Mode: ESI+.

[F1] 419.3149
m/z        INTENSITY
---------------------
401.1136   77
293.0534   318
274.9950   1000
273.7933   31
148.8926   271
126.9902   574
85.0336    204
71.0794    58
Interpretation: Ion formula C26H43O4+; adduct and structure open. A better scan would help confirm this. Much of the strong signal is not assigned to this ion. RT = 13.9 min

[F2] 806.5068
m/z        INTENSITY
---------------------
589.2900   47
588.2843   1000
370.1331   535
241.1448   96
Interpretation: Ion C48H69N3NaO6+, likely [M+Na]+ of C48H69N3O6; structure open. Class: Benzene and substituted derivatives. A better scan would help confirm this. RT = 14.1 min.
Candidates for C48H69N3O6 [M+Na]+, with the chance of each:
- Irganox 3114, CC(C)(C)c1cc(Cn2c(=O)n(Cc3cc(C(C)(C)C)c(O)c(C(C)(C)C)c3)c(=O)n(Cc3cc(C(C)(C)C)c(O)c(C(C)(C)C)c3)c2=O)cc(C(C)(C)C)c1O (0.30)
- not listed (0.70)
Annotated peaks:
- 370.1331: C26H16N3+

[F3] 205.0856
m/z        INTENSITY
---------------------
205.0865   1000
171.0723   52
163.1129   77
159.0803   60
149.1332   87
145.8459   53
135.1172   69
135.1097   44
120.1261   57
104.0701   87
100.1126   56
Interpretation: Best ion formula, uncertain: C12H13O3+. A better scan would help confirm this. RT = 14.2 min

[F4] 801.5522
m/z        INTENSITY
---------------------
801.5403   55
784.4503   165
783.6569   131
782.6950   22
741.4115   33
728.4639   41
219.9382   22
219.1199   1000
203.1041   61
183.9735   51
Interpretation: Best ion formula, uncertain: C48H73N4O6+. Another ion of the same compound would help confirm this. RT = 14.4 min

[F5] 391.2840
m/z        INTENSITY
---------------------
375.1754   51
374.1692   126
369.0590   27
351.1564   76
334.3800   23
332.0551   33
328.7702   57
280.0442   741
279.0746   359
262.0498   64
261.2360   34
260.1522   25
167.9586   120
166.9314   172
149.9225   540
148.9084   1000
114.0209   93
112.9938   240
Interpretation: Best ion formula, uncertain: C24H39O4+. A better scan would help confirm this. Much of the strong signal is not assigned to this ion. RT = 14.4 min

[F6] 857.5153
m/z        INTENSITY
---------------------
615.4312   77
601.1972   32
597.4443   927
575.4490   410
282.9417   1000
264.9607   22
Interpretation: Ion formula C43H79NaO13P+; adduct and structure open. A better scan would help confirm this. RT = 15.2 min

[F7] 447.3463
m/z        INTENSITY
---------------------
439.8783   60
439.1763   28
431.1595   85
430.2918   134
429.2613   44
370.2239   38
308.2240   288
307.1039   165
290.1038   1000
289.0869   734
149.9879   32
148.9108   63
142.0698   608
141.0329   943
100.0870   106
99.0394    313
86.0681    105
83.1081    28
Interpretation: Best ion formula, uncertain: C28H47O4+. Much of the strong signal is not assigned to this ion. RT = 15.5 min

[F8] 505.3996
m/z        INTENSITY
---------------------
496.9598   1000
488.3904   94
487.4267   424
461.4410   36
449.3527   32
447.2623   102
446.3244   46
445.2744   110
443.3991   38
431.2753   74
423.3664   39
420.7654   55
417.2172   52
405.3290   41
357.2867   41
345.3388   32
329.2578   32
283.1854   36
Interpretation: Best ion formula, uncertain: C30H53N2O4+. A better scan would help confirm this. Much of the strong signal is not assigned to this ion. RT = 15.5 min

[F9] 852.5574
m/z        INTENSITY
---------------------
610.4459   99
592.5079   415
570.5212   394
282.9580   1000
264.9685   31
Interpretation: Best ion formula, uncertain: C43H83NO13P+. Another ion of the same compound would help confirm this. RT = 15.6 min.
Annotated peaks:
- 610.4459: C31H65NO8P+

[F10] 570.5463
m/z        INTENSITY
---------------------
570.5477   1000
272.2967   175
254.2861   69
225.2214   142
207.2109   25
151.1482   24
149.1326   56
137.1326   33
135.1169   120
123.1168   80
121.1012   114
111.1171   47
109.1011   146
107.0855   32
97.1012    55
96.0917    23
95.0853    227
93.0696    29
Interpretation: Small ions: 151.1482 C11H19+, 149.1326 C11H17+, 137.1326 C10H17+, 135.1169 C10H15+, 123.1168 C9H15+, 121.1012 C9H13+, 111.1171 C8H15+, 109.1011 C8H13+, 107.0855 C8H11+, 97.1012 C7H13+, 95.0853 C7H11+, 93.0696 C7H9+. Formula: undetermined. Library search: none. RT = 15.9 min

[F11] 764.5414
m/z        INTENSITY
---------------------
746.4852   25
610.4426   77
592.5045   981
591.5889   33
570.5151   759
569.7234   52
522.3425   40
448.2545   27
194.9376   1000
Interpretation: Best ion formula, uncertain: C40H79NO10P+. A better scan would help confirm this. RT = 16.0 min.
Annotated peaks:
- 592.5045: C33H71NO5P+ loss of C7H8O5
- 610.4426: C31H65NO8P+ loss of C9H14O2

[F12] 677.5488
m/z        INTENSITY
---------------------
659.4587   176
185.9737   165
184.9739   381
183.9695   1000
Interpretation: Likely inorganic or metal-containing ion. RT = 16.1 min

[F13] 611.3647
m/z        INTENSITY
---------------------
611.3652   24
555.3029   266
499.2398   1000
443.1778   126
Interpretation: Best ion formula, uncertain: C40H52O3P+. RT = 16.3 min.
Candidates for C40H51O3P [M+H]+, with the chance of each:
- CC(C)(C)c1ccc(OP(Oc2ccc(-c3ccccc3)cc2)Oc2ccc(C(C)(C)C)cc2C(C)(C)C)c(C(C)(C)C)c1 (in silico) (0.10)
- not listed (0.90)
Annotated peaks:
- 443.1778: C28H28O3P+ loss of C12H24
- 499.2398: C32H36O3P+ loss of C8H16
- 555.3029: C36H44O3P+ loss of C4H8
- 611.3652: precursor

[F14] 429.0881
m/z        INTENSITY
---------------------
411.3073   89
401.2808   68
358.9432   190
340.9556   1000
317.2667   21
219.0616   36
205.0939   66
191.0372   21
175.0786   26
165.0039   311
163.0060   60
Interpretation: Likely siloxane background ion. A better scan would help confirm this. RT = 16.4 min

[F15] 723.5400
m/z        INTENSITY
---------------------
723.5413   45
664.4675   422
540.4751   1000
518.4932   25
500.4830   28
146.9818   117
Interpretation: A weak lead: SM 34:2;O2, C39H77N2O6P, [M+Na]+. RT = 16.4 min.
Annotated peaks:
- 146.9818: C2H5NaO4P+
- 540.4751: C34H63NNaO2+ loss of C5H14NO4P
- 664.4675: C36H68NNaO6P+ loss of C3H9N
- 723.5413: precursor

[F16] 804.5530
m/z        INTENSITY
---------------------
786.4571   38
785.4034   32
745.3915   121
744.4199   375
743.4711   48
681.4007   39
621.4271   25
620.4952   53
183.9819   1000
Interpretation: Best ion formula, uncertain: C46H79NO8P+. A better scan would help confirm this. Much of the strong signal is not assigned to this ion. RT = 16.4 min

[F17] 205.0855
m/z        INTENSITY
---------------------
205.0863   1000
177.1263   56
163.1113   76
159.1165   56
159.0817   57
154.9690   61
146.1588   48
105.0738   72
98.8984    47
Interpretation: Best ion formula, uncertain: C12H13O3+. A better scan would help confirm this. RT = 16.4 min

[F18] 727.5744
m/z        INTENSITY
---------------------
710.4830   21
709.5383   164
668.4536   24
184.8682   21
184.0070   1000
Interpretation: Tentative formulas, best first: C41H80N2O6P+ (score 0.38, explains 71%). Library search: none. RT = 16.8 min

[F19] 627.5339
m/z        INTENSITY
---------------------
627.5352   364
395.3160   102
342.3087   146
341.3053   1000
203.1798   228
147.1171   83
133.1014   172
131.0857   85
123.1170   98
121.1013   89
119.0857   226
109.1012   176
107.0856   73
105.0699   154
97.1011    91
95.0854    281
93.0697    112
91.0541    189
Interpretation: Best ion formula, uncertain: C41H71O4+. RT = 16.9 min.
Annotated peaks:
- 91.0541: C7H7+
- 93.0697: C7H9+
- 95.0854: C7H11+
- 97.1011: C7H13+
- 105.0699: C8H9+
- 107.0856: C8H11+
- 109.1012: C8H13+
- 119.0857: C9H11+
- 121.1013: C9H13+
- 123.1170: C9H15+
- 131.0857: C10H11+
- 133.1014: C10H13+
- 147.1171: C11H15+
- 203.1798: C15H23+
- 341.3053: C21H41O3+
- 395.3160: C24H43O4+
- 627.5352: precursor

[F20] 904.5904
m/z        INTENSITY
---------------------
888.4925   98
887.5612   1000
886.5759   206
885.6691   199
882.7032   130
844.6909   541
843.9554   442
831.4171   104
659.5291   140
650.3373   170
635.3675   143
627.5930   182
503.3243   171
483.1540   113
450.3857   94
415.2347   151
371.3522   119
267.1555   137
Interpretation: Best ion formula, uncertain: C47H87NO13P+. A better scan would help confirm this. RT = 17.0 min

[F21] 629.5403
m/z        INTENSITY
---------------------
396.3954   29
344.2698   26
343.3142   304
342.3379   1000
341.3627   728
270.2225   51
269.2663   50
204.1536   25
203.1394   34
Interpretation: Best ion formula, uncertain: C41H71O4+. The selected precursor is its M+2 isotope peak. RT = 17.1 min

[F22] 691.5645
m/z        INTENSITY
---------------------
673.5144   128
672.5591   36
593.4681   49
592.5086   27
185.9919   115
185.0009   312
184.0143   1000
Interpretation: Likely inorganic or metal-containing ion. A better scan would help confirm this. RT = 17.1 min

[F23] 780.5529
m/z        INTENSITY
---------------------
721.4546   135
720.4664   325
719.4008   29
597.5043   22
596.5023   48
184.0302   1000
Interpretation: Ion C44H79NO8P+, likely [M+H]+ of C44H78NO8P; structure open. RT = 17.2 min

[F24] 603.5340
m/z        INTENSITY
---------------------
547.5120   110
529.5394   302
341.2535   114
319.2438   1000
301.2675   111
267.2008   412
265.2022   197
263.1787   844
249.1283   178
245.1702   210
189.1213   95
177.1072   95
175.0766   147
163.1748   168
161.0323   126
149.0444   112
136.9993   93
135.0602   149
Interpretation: Best ion formula, uncertain: C39H71O4+. A better scan would help confirm this. RT = 17.2 min

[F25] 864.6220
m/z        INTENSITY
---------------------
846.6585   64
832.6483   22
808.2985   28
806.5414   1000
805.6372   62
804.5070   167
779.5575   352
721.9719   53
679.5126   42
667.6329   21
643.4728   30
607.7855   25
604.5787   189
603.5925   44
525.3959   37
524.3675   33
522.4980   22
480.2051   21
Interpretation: Best ion formula, uncertain: C46H90NO11S+. A better scan would help confirm this. RT = 17.3 min.
Annotated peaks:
- 805.6372: C45H89O11+ loss of CHNS
- 806.5414: C42H80NO11S+ loss of C4H10

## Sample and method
Instrument: LTQ Velos ETD
Run type: pooled QC
Method: LC-MS/MS lipidomics positive mode
Study: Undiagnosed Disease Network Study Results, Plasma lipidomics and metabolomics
